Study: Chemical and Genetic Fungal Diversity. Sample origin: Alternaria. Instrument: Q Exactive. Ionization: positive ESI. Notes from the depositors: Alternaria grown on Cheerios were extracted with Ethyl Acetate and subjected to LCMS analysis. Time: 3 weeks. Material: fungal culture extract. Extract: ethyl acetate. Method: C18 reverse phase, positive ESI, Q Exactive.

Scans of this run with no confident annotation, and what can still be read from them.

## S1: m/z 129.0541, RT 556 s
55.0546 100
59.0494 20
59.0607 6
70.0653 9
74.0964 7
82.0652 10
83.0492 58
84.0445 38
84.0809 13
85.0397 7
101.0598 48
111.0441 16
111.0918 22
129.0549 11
Neutral losses: H2O to 111.0441, CO to 101.0598, CH2O2 to 83.0492, C2H2O3 to 55.0546. By mass alone: 111.0441 C6H7O2+, 101.0598 C5H9O2+, 85.0397 C3H5N2O+, 84.0445 C4H6NO+, 83.0492 C5H7O+, 59.0607 C2H7N2+, 59.0494 C3H7O+, 55.0546 C4H7+. Often a marker: 84.0445 (glutamate or glutamine fragment); isomers are possible.

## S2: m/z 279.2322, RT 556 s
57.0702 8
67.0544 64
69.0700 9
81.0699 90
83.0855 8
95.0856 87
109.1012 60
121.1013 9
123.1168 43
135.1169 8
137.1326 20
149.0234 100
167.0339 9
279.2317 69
Composition C18H31O2+; not identified further.
Fragment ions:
279.2317 = precursor
137.1326 = C10H17+
135.1169 = C10H15+
123.1168 = C9H15+
121.1013 = C9H13+
109.1012 = C8H13+
95.0856 = C7H11+
83.0855 = C6H11+
81.0699 = C6H9+
69.0700 = C5H9+
67.0544 = C5H7+
57.0702 = C4H9+

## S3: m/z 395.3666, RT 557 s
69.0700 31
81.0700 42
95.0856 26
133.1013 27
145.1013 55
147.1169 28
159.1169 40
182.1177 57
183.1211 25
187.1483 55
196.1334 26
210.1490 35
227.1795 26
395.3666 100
Best ion formula, uncertain: C29H47+.
Structure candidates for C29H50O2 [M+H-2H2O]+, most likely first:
CCC(CCC(C)C1CCC2C3CC=C4CC(O)CCC4(C)C3CC(O)C12C)C(C)C 0.06
Ikshusterol, CCC(CCC(C)C1CCC2C3C(O)C=C4CC(O)CCC4(C)C3CCC12C)C(C)C 0.04
none of these 0.90
Fragment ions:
395.3666 = precursor
227.1795 = C17H23+
187.1483 = C14H19+
159.1169 = C12H15+
147.1169 = C11H15+
145.1013 = C11H13+
133.1013 = C10H13+
95.0856 = C7H11+
81.0700 = C6H9+
69.0700 = C5H9+

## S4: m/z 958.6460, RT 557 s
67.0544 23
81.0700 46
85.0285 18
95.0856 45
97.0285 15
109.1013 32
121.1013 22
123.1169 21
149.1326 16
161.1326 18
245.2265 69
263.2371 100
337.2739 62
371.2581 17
By mass alone: 161.1326 C12H17+, 149.1326 C11H17+, 123.1169 C9H15+, 121.1013 C9H13+, 109.1013 C8H13+, 97.0285 C5H5O2+, 95.0856 C7H11+, 85.0285 C4H5O2+, 81.0700 C6H9+, 67.0544 C5H7+.

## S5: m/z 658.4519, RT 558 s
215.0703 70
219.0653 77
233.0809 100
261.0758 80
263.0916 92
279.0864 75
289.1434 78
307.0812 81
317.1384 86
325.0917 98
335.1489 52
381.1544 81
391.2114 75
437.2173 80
Best ion formula, uncertain: C35H64NO10+.
Fragment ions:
335.1489 = C18H23O6+
325.0917 = C15H17O8+
317.1384 = C18H21O5+
307.0812 = C15H15O7+
289.1434 = C17H21O4+
279.0864 = C14H15O6+
263.0916 = C14H15O5+
261.0758 = C14H13O5+
233.0809 = C13H13O4+
219.0653 = C12H11O4+
215.0703 = C13H11O3+

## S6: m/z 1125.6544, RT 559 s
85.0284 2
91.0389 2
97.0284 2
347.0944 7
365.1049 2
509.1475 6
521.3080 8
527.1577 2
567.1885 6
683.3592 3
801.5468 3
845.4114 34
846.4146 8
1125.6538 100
By mass alone: 97.0284 C5H5O2+, 91.0389 C3H7O3+, 85.0284 C4H5O2+.

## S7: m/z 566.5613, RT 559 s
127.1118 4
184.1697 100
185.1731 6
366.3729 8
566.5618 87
Likely formula C35H71N3O2 ([M+H]+, ion C35H72N3O2+).
Structure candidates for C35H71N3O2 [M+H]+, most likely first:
CCCCCCCCCCCCCCCCCCCC(=O)NCCCCNCCCNC(=O)CCCCCCC (in silico) 0.14
none of these 0.86
Fragment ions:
566.5618 = precursor
366.3729 = C24H48NO+
184.1697 = C11H22NO+
127.1118 = C8H15O+

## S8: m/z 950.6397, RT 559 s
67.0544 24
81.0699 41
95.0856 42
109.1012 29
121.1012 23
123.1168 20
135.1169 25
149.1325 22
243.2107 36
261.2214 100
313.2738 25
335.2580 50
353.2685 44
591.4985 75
By mass alone: 149.1325 C11H17+, 135.1169 C10H15+, 123.1168 C9H15+, 121.1012 C9H13+, 109.1012 C8H13+, 95.0856 C7H11+, 81.0699 C6H9+, 67.0544 C5H7+.

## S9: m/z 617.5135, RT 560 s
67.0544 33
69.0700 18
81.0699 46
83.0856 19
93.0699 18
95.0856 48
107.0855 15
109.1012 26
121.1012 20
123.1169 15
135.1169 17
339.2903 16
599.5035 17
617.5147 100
Best ion formula, uncertain: C39H69O5+.
Fragment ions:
617.5147 = precursor
599.5035 = C39H67O4+ (loss of H2O)
339.2903 = C21H39O3+
135.1169 = C10H15+
123.1169 = C9H15+
121.1012 = C9H13+
109.1012 = C8H13+
107.0855 = C8H11+
95.0856 = C7H11+
93.0699 = C7H9+
83.0856 = C6H11+
81.0699 = C6H9+
69.0700 = C5H9+
67.0544 = C5H7+

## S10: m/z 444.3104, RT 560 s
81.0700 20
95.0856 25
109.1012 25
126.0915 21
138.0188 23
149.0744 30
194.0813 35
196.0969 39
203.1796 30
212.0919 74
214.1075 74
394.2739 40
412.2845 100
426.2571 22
Likely formula C27H41NO4 ([M+H]+, ion C27H42NO4+).
Fragment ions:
412.2845 = C26H38NO3+ (loss of CH4O)
394.2739 = C26H36NO2+ (loss of CH6O2)
214.1075 = C10H16NO4+
212.0919 = C10H14NO4+
203.1796 = C15H23+
196.0969 = C10H14NO3+
194.0813 = C10H12NO3+
138.0188 = C6H4NO3+
126.0915 = C7H12NO+
109.1012 = C8H13+
95.0856 = C7H11+
81.0700 = C6H9+

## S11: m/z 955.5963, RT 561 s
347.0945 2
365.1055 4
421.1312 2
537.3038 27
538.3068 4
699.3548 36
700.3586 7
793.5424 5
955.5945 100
Best ion formula, uncertain: C49H88NaO16+.
Fragment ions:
955.5945 = precursor
793.5424 = C43H78NaO11+
699.3548 = C33H56NaO14+
537.3038 = C27H46NaO9+
421.1312 = C15H26NaO12+
365.1055 = C12H22NaO11+
347.0945 = C12H20NaO10+

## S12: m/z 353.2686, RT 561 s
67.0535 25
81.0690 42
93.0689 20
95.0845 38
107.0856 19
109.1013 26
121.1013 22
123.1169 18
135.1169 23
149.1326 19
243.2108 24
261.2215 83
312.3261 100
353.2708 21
Composition C21H37O4+; not identified further.
Fragment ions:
353.2708 = precursor
261.2215 = C18H29O+ (loss of C3H8O3)
243.2108 = C18H27+
149.1326 = C11H17+
135.1169 = C10H15+
123.1169 = C9H15+
121.1013 = C9H13+
109.1013 = C8H13+
107.0856 = C8H11+
81.0690 = C6H9+
67.0535 = C5H7+

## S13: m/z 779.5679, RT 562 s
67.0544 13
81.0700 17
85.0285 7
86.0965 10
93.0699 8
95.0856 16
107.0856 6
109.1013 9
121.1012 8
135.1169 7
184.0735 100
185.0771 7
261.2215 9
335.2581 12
By mass alone: 135.1169 C10H15+, 121.1012 C9H13+, 109.1013 C8H13+, 107.0856 C8H11+, 95.0856 C7H11+, 93.0699 C7H9+, 86.0965 C5H12N+, 85.0285 C4H5O2+, 81.0700 C6H9+, 67.0544 C5H7+.

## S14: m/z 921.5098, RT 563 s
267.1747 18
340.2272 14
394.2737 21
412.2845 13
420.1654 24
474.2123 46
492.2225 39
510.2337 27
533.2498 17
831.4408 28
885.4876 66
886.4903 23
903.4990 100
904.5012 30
Neutral losses: H2O to 903.4990, 2 H2O to 885.4876.

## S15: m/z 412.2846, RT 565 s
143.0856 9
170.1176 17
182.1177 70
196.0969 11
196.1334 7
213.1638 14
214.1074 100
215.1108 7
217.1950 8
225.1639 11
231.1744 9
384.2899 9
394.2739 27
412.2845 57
Composition C26H38NO3+; not identified further.
Fragment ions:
412.2845 = precursor
394.2739 = C26H36NO2+ (loss of H2O)
384.2899 = C25H38NO2+ (loss of CO)
231.1744 = C16H23O+
225.1639 = C17H21+
217.1950 = C16H25+
213.1638 = C16H21+
196.1334 = C11H18NO2+
196.0969 = C10H14NO3+
182.1177 = C10H16NO2+
170.1176 = C9H16NO2+
143.0856 = C11H11+

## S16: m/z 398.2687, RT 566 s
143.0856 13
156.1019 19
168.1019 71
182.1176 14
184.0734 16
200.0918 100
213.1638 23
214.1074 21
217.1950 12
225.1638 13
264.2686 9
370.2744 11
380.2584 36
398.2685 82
Best ion formula, uncertain: C25H36NO3+.
Structure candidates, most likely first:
CC1CC(C)C2C(C=CC(C3(C)OC3C)C2C(=O)C2=C(O)C(C(C)C)N(C)C2=O)C1 as [M+H-H2O]+ 0.14
CC=C(C)C1C(C)=CC2C=CCC(C)C2C1C(O)=C1C(=O)C(C(C)C)N(C)C1=O as [M+H]+ (in silico) 0.04
none of these 0.82
Fragment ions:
398.2685 = precursor
380.2584 = C25H34NO2+ (loss of H2O)
370.2744 = C24H36NO2+ (loss of CO)
225.1638 = C17H21+
217.1950 = C16H25+
213.1638 = C16H21+
182.1176 = C10H16NO2+
168.1019 = C9H14NO2+
156.1019 = C8H14NO2+
143.0856 = C11H11+

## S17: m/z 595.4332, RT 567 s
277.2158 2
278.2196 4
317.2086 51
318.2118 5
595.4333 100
Likely formula C36H60O5 ([M+Na]+, ion C36H60NaO5+).
Fragment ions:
595.4333 = precursor
317.2086 = C18H30NaO3+
277.2158 = C18H29O2+

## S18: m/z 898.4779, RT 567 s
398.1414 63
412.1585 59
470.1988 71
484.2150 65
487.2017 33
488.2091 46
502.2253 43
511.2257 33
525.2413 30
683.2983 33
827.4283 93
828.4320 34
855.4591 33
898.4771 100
Unassigned.

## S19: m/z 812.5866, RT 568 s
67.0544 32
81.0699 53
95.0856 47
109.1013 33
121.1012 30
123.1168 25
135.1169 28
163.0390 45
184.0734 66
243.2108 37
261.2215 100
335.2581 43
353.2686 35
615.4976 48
By mass alone: 135.1169 C10H15+, 123.1168 C9H15+, 121.1012 C9H13+, 109.1013 C8H13+, 95.0856 C7H11+, 81.0699 C6H9+, 67.0544 C5H7+.

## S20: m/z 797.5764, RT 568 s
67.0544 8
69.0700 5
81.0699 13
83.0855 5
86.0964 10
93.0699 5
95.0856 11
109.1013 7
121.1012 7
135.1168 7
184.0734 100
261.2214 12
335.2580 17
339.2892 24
Best ion formula, uncertain: C42H83N2NaO8P+. Another ion of the same compound would help confirm this.
Fragment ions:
261.2214 = C18H29O+
135.1168 = C10H15+
121.1012 = C9H13+
109.1013 = C8H13+
95.0856 = C7H11+
93.0699 = C7H9+
86.0964 = C5H12N+
83.0855 = C6H11+
81.0699 = C6H9+
69.0700 = C5H9+
67.0544 = C5H7+

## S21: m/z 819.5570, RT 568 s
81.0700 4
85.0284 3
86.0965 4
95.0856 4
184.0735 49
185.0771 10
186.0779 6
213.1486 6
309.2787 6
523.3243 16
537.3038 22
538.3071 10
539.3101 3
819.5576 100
By mass alone: 95.0856 C7H11+, 86.0965 C5H12N+, 85.0284 C4H5O2+, 81.0700 C6H9+.

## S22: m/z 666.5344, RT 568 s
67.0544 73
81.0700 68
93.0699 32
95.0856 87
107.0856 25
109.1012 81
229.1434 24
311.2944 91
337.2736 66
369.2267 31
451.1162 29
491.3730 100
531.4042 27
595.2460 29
By mass alone: 109.1012 C8H13+, 107.0856 C8H11+, 95.0856 C7H11+, 93.0699 C7H9+, 81.0700 C6H9+, 67.0544 C5H7+.

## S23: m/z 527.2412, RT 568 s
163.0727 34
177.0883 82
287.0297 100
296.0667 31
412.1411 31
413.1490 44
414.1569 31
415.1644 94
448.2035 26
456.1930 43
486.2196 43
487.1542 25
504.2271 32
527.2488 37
Unassigned.

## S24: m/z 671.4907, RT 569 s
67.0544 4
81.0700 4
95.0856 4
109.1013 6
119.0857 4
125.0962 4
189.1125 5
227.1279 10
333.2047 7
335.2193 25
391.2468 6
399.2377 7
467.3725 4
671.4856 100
By mass alone: 125.0962 C8H13O+, 119.0857 C9H11+, 109.1013 C8H13+, 95.0856 C7H11+, 81.0700 C6H9+, 67.0544 C5H7+.

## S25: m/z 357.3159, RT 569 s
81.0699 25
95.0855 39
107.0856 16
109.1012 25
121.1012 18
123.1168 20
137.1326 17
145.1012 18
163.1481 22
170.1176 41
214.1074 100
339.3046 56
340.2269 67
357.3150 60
Likely formula C25H40O ([M+H]+, ion C25H41O+).
Fragment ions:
357.3150 = precursor
339.3046 = C25H39+ (loss of H2O)
163.1481 = C12H19+
145.1012 = C11H13+
137.1326 = C10H17+
123.1168 = C9H15+
121.1012 = C9H13+
109.1012 = C8H13+
107.0856 = C8H11+
95.0855 = C7H11+
81.0699 = C6H9+

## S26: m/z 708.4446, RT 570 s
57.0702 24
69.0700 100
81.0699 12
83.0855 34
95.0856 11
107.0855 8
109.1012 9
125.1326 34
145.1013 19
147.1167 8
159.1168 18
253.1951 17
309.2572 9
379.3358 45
Candidate ion formulas, none certain: C35H67NO11P+ 0.63; C37H62N3O10+ 0.10. Under C35H67NO11P+: fragment formulas: 379.3358 C28H43+, 309.2572 C23H33+, 253.1951 C19H25+, 159.1168 C12H15+, 147.1167 C11H15+, 145.1013 C11H13+, 125.1326 C9H17+, 109.1012 C8H13+, 107.0855 C8H11+, 95.0856 C7H11+, 83.0855 C6H11+, 81.0699 C6H9+, 69.0700 C5H9+, 57.0702 C4H9+.

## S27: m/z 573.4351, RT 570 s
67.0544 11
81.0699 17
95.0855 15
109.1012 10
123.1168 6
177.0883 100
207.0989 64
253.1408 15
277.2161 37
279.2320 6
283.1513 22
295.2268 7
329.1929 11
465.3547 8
By mass alone: 123.1168 C9H15+, 109.1012 C8H13+, 95.0855 C7H11+, 81.0699 C6H9+, 67.0544 C5H7+.

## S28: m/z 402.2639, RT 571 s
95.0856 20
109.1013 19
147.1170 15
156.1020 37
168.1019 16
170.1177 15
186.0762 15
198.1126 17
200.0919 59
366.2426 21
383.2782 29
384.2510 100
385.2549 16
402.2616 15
Likely formula C24H35NO4 ([M+H]+, ion C24H36NO4+).
Fragment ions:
402.2616 = precursor
366.2426 = C24H32NO2+ (loss of 2 H2O)
200.0919 = C9H14NO4+
198.1126 = C10H16NO3+
186.0762 = C8H12NO4+
170.1177 = C9H16NO2+
168.1019 = C9H14NO2+
156.1020 = C8H14NO2+
147.1170 = C11H15+
109.1013 = C8H13+
95.0856 = C7H11+

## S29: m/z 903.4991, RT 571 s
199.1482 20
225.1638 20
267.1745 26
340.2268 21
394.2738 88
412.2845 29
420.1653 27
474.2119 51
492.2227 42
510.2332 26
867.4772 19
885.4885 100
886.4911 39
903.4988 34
Neutral losses: H2O to 885.4885, 2 H2O to 867.4772.
